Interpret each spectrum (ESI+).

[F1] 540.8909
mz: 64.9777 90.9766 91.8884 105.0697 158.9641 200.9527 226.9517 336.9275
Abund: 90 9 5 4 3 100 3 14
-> Reads as inorganic or metal-containing ion. It comes off at 7.0 min.

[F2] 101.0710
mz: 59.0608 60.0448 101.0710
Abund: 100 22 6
ion: [C2H7N2+ (C2H2O lost)] [C2H6NO+ (C2H3N lost)] [C4H9N2O+ precursor]
-> Likely formula C4H8N2O ([M+H]+, ion C4H9N2O+). Likely class: Carboxylic acids and derivatives. It comes off at 7.0 min.
Ranked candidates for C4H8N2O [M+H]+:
0.20 N-(1-aminoethylidene)acetamide, CC(=O)N=C(C)N
0.05 N-(methyliminomethyl)acetamide, CN=CNC(C)=O
0.75 something else

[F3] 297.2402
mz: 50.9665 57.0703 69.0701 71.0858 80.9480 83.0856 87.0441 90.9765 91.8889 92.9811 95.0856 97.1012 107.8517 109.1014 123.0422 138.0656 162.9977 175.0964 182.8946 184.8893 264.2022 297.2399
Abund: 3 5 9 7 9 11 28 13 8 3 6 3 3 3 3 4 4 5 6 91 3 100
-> Tentative composition C16H34NaO3+. This ion alone may not settle the call. It comes off at 7.0 min.

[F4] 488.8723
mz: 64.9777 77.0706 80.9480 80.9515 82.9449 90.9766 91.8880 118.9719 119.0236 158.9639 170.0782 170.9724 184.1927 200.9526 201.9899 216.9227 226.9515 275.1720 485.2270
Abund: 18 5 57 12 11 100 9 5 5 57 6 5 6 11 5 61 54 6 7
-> Reads as inorganic or metal-containing ion. It comes off at 7.0 min.

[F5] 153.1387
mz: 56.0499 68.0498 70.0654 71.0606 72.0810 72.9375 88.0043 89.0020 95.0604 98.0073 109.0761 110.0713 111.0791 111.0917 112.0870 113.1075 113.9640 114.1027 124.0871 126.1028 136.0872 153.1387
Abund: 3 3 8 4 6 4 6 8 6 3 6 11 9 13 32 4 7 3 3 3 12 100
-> Composition C9H17N2+; not identified further. This ion alone may not settle the call. It comes off at 7.0 min.

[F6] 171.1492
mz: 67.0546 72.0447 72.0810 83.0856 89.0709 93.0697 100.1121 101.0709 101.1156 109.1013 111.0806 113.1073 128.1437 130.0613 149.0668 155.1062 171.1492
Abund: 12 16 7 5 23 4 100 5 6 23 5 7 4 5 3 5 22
ion: [C5H7+ (C4H12N2O lost)] [C3H6NO+ (C6H13N lost)] [C4H10N+ (C5H9NO lost)] [C6H11+ (C3H8N2O lost)] [C3H9N2O+ (C6H10 lost)] [C7H9+ (C2H10N2O lost)] [C6H14N+ (C3H5NO lost)] [C4H9N2O+ (C5H10 lost)] - [C8H13+ (CH6N2O lost)] [C7H11O+ (C2H8N2 lost)] [C6H13N2+ (C3H6O lost)] [C8H18N+ (HNCO lost)] - - - [C9H19N2O+ precursor]
-> Likely formula C9H18N2O ([M+H]+, ion C9H19N2O+). It comes off at 7.0 min.

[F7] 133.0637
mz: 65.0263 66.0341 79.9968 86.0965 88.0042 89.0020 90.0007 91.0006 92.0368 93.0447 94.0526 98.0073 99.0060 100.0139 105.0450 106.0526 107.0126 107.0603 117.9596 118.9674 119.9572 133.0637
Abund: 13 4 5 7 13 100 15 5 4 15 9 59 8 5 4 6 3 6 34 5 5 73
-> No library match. No confident formula. Low-mass fragments fit 93.0447 C5H5N2+, 86.0965 C5H12N+. It comes off at 7.1 min.

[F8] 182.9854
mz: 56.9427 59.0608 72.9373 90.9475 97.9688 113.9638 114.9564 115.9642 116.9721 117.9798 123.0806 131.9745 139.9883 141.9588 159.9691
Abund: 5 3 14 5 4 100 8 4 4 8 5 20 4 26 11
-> Reads as inorganic or metal-containing ion. It comes off at 7.1 min.

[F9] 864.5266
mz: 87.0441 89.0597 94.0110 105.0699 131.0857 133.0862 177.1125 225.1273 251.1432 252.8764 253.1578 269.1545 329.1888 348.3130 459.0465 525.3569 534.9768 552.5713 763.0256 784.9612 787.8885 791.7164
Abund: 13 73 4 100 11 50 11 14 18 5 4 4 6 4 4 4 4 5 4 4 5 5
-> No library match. No confident formula. Low-mass fragments fit 133.0862 C6H13O3+, 131.0857 C10H11+, 105.0699 C8H9+, 89.0597 C4H9O2+, 87.0441 C4H7O2+. It comes off at 7.1 min.

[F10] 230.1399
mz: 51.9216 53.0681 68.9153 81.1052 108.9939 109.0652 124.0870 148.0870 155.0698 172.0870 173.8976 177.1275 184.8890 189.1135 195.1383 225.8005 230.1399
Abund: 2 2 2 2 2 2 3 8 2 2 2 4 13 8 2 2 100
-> Composition C12H16N5+; not identified further. A better scan would help confirm this. It comes off at 7.1 min.

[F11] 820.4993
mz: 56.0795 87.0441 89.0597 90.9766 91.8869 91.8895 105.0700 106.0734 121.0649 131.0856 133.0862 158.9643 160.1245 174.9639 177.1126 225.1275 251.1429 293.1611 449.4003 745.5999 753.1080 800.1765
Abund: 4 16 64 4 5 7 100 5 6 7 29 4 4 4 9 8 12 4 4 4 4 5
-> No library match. No confident formula. Low-mass fragments fit 133.0862 C6H13O3+, 131.0856 C10H11+, 121.0649 C8H9O+, 105.0700 C8H9+, 89.0597 C4H9O2+, 87.0441 C4H7O2+. It comes off at 7.1 min.

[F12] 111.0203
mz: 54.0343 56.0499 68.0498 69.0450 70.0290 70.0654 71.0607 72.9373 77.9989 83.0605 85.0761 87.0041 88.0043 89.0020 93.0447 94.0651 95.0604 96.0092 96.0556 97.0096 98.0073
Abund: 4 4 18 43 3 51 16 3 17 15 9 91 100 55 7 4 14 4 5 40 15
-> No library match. No confident formula. It comes off at 7.1 min.

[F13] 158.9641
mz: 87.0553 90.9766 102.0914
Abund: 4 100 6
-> Reads as inorganic or metal-containing ion. A better scan would help confirm this. It comes off at 7.1 min.

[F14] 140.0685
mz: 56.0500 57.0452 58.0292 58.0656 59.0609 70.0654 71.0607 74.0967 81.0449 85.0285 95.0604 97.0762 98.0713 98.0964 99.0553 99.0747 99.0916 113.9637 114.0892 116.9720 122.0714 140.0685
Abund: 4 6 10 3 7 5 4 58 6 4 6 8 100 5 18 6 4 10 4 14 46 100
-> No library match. No confident formula. Low-mass fragments fit 99.0553 C4H7N2O+, 98.0713 C4H8N3+, 95.0604 C5H7N2+, 81.0449 C4H5N2+, 70.0654 C4H8N+, 59.0609 C2H7N2+, 58.0292 C2H4NO+. It comes off at 7.1 min.

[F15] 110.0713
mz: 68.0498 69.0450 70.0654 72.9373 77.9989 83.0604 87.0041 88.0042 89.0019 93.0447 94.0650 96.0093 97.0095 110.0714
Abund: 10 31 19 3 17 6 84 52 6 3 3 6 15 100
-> Composition C5H8N3+; not identified further. A better scan would help confirm this. Some main peaks are unassigned, so the spectrum may be mixed. It comes off at 7.1 min.

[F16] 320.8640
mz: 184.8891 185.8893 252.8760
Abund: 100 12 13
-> Reads as inorganic or metal-containing ion. It comes off at 7.2 min.

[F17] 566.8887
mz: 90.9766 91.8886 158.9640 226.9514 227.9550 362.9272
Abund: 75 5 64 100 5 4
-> Reads as inorganic or metal-containing ion. It comes off at 7.2 min.

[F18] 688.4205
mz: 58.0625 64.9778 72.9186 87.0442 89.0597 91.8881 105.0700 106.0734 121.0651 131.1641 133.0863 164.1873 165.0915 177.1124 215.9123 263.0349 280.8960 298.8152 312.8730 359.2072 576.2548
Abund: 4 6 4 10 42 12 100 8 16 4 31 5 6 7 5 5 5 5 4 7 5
ion: - - - [C4H7O2+] - - [C8H9+] - [C8H9O+] - - - [C10H13O2+] - - - - - - [C18H31O7+] -
-> Tentative composition C42H58NO7+. A better scan would help confirm this. It comes off at 7.2 min.

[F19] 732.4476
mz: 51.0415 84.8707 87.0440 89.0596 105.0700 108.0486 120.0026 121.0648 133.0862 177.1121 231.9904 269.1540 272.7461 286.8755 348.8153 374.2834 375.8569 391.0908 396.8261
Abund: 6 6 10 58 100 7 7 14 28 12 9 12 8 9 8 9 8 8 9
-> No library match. No confident formula. Low-mass fragments fit 133.0862 C6H13O3+, 121.0648 C8H9O+, 105.0700 C8H9+, 89.0596 C4H9O2+, 87.0440 C4H7O2+. It comes off at 7.2 min.

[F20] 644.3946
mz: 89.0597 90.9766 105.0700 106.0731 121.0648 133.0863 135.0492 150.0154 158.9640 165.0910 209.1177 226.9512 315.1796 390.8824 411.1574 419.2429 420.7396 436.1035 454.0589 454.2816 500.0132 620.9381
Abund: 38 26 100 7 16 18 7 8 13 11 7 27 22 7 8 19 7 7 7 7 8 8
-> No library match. No confident formula. Low-mass fragments fit 133.0863 C6H13O3+, 121.0648 C8H9O+, 105.0700 C8H9+, 89.0597 C4H9O2+. It comes off at 7.2 min.

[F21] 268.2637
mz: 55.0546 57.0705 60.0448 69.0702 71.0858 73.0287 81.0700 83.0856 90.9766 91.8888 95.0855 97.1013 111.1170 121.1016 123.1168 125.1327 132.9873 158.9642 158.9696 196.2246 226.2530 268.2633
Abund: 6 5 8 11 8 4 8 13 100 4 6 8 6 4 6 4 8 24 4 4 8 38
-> Tentative composition C17H34NO+. Some main peaks are unassigned, so the spectrum may be mixed. It comes off at 7.2 min.

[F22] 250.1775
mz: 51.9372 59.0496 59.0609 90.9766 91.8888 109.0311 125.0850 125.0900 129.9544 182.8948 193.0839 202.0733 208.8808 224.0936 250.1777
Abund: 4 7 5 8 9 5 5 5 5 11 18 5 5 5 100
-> Tentative composition C13H25NNaO2+. This ion alone may not settle the call. It comes off at 7.2 min.

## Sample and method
MS platform: Q Exactive
Study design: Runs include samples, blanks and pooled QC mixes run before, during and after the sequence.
Data set: Laboratory UC Berkeley Metabolomics
Accession: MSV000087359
